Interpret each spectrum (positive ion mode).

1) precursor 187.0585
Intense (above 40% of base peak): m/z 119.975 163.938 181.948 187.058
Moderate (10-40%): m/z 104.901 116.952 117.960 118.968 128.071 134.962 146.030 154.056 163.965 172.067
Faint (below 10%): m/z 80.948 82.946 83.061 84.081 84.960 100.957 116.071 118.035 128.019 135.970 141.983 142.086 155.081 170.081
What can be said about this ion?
By mass alone: 83.061 C4H7N2+. Observed at 0.6 min.

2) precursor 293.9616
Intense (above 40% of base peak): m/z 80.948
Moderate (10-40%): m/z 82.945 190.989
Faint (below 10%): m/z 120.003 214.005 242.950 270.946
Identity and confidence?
Likely inorganic or metal-containing ion. Confidence 0.80. Observed at 0.6 min.

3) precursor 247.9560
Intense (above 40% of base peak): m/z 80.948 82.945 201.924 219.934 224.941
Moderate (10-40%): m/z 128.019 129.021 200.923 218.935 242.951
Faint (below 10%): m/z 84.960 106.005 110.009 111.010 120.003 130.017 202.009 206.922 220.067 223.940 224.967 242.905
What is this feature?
Likely inorganic or metal-containing ion. Confidence 0.80. Observed at 0.6 min.

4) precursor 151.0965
Intense (above 40% of base peak): m/z 89.060 [C4H9O2+ (loss of C2H6O2)] 128.019
Moderate (10-40%): m/z 100.025 105.004
Faint (below 10%): m/z 82.014 86.993 110.009 118.035 123.965 146.030
Best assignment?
[M+H]+ of C6H14O4, probably Triethylene glycol, OCCOCCOCCO. Likely class: Organooxygen compounds. Confidence 0.80. Observed at 0.9 min.
Chance of each structure for C6H14O4 [M+H]+: Triethylene glycol, OCCOCCOCCO, p=80% | not listed, p=20%

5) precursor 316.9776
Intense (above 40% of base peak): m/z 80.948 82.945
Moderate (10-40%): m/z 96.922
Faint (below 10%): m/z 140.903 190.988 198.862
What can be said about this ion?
Likely inorganic or metal-containing ion. Confidence 0.80. Observed at 0.6 min.

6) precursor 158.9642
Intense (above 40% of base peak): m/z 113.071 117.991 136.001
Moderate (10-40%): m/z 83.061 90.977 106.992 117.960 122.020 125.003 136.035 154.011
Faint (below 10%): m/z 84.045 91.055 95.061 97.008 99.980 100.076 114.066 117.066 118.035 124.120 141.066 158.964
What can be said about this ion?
Likely nickel adduct ion: NiC4H7NS+. Confidence 0.53. Observed at 0.7 min.

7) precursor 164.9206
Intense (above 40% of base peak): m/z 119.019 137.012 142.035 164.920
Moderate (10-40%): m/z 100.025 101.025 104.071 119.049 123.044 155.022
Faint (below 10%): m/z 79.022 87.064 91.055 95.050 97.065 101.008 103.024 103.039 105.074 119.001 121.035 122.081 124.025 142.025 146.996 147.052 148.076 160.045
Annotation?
No annotation. Observed at 0.6 min.

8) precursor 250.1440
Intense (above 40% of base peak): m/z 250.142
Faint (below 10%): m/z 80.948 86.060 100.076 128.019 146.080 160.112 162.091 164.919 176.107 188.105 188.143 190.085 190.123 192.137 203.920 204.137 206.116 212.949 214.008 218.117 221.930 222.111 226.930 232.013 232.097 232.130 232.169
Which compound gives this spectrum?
Mass differences fit CH4O to 218.117, C2H4O2 to 190.123. By mass alone: 162.091 C10H12NO+, 100.076 C5H10NO+, 86.060 C4H8NO+. Observed at 0.7 min.

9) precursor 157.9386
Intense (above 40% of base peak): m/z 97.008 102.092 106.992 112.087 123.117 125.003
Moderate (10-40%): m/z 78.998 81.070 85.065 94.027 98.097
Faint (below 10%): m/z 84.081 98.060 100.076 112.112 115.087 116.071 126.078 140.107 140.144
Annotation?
Not annotated. Observed at 0.6 min.

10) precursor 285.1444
Intense (above 40% of base peak): m/z 285.144 [C13H21N2O5+ (precursor)]
Moderate (10-40%): m/z 197.092 [C9H13N2O3+ (loss of C4H8O2)] 239.102 [C11H15N2O4+ (loss of C2H6O)] 252.110 [C12H16N2O4+•] 270.121 [C12H18N2O5+•]
Faint (below 10%): m/z 97.029 [C5H5O2+] 110.060 [C6H8NO+] 124.076 [C7H10NO+] 138.055 [C7H8NO2+] 138.091 [C8H12NO+] 178.086 [C10H12NO2+] 191.118 [C11H15N2O+ (loss of C2H6O4)] 193.098 [C10H13N2O2+ (loss of C3H8O3)] 195.113 [C10H15N2O2+ (loss of C3H6O3)] 221.129 [C12H17N2O2+ (loss of CH2O2 + H2O)] 224.116 [C11H16N2O3+•] 225.087 [C10H13N2O4+ (loss of C3H8O)] 225.123 [C11H17N2O3+ (loss of C2H4O2)] 226.131 [C11H18N2O3+•] 239.139 [C12H19N2O3+ (loss of CH2O2)] 249.123 [C13H17N2O3+ (loss of 2 H2O)] 253.117 267.102 267.133 [C13H19N2O4+ (loss of H2O)]
Annotation?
[M+H]+ of C13H20N2O5, probably Palythene, CC=CNC1=C(OC)C(=NCC(=O)O)CC(O)(CO)C1. Likely class: Carboxylic acids and derivatives. Confidence 0.75. Observed at 0.9 min.
Chance of each structure for C13H20N2O5 [M+H]+: Palythene, CC=CNC1=C(OC)C(=NCC(=O)O)CC(O)(CO)C1, p=75% | not listed, p=25%

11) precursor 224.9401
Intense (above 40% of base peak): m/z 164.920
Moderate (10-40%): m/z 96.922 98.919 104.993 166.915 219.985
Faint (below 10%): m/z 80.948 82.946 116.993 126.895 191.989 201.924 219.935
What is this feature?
Likely inorganic or metal-containing ion. Confidence 0.80. Observed at 0.6 min.

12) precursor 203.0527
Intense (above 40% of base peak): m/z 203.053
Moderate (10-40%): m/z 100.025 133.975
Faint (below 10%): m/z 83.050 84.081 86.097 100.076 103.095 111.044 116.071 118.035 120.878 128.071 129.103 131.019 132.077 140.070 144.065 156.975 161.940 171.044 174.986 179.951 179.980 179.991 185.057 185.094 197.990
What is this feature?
Unknown. Observed at 0.7 min.

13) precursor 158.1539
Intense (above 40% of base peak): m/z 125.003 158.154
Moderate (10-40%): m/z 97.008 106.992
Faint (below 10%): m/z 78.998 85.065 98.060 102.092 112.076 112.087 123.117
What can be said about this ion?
Best ion formula, uncertain: C9H20NO+. This scan alone may not settle the call. Observed at 0.9 min.

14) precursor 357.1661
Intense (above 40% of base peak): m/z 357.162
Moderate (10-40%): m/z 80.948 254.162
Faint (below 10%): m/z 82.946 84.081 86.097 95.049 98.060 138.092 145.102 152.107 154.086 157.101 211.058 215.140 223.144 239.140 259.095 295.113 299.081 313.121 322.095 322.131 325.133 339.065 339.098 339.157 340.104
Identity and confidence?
Mass differences fit H2O to 339.157, H2O + NH3 to 322.131, C8H13NO5 to 154.086. By mass alone: 157.101 C12H13+, 154.086 C8H12NO2+, 152.107 C9H14NO+, 145.102 C11H13+, 138.092 C8H12NO+, 98.060 C5H8NO+, 95.049 C6H7O+, 86.097 C5H12N+, 84.081 C5H10N+. Observed at 0.6 min.

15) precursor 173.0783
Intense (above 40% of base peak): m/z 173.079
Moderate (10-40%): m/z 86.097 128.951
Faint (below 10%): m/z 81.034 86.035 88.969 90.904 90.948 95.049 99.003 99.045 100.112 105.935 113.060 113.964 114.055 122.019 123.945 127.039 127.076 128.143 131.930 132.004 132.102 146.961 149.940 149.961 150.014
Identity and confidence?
By mass alone: 127.039 C6H7O3+, 114.055 C5H8NO2+, 99.045 C5H7O2+. Observed at 0.9 min.

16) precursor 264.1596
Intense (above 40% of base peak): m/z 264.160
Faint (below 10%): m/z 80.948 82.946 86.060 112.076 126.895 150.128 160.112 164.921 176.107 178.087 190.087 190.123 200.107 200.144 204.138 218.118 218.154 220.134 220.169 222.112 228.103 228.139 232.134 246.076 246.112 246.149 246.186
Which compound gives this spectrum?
Best ion formula, uncertain: C15H22NO3+. Observed at 0.7 min.

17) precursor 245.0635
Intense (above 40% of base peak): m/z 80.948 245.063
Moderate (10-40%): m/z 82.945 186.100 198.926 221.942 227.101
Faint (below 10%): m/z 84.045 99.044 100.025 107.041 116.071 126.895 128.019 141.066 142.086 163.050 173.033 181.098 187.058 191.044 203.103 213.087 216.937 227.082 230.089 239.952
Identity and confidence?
By mass alone: 84.045 C4H6NO+. Observed at 0.7 min.

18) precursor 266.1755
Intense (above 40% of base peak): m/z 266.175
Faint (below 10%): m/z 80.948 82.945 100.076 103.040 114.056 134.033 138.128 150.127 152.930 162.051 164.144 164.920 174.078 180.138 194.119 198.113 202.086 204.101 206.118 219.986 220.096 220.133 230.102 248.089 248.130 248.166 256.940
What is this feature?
Composition C15H24NO3+; not identified further. This scan alone may not settle the call. Observed at 0.7 min.

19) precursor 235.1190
Intense (above 40% of base peak): m/z 235.120 [C11H15N4O2+ (precursor)]
Moderate (10-40%): m/z 110.072 [C5H8N3+ histidine immonium]
Faint (below 10%): m/z 79.055 [C6H7+] 82.053 83.050 [C5H7O+] 84.045 [C4H6NO+] 85.029 [C4H5O2+] 86.061 [C4H8NO+] 86.097 [C5H12N+] 95.050 [C6H7O+] 99.987 113.060 [C6H9O2+] 113.964 116.071 [C5H10NO2+] 117.998 119.086 [C9H11+] 125.060 [C7H9O2+] 138.067 [C6H8N3O+ (loss of C5H7NO)] 147.080 162.102 [C9H12N3+ (loss of C2H3NO2)] 166.061 [C7H8N3O2+ (loss of C4H7N)] 175.098 [C9H11N4+ (loss of C2H4O2)] 189.090 207.124 [C10H15N4O+ (loss of CO)] 217.061 217.098
Identity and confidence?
[M+H]+ of C11H14N4O2, probably Cyclo(his-pro), O=C1C(Cc2cnc[nH]2)N=C(O)C2CCCN12. Likely class: Carboxylic acids and derivatives. This scan alone may not settle the call. Confidence 0.77. Observed at 0.9 min.
Chance of each structure: Cyclo(his-pro), O=C1C(Cc2cnc[nH]2)N=C(O)C2CCCN12 as [M+H]+, p=77% | Pro-His, O=C(O)C(Cc1cnc[nH]1)NC(=O)C1CCCN1 as [M+H-H2O]+, p=4% | not listed, p=19%

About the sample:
Source given for the study: environmental samples
Mass spectrometer: Q Exactive
This injection: material: seawater dissolved organic matter; depth (m): 10; extract: solid phase extraction (PPL), methanol elution; method: C18 reverse phase, Q Exactive; setting: reef
Project: DOM samples from Aruba 2019
Repository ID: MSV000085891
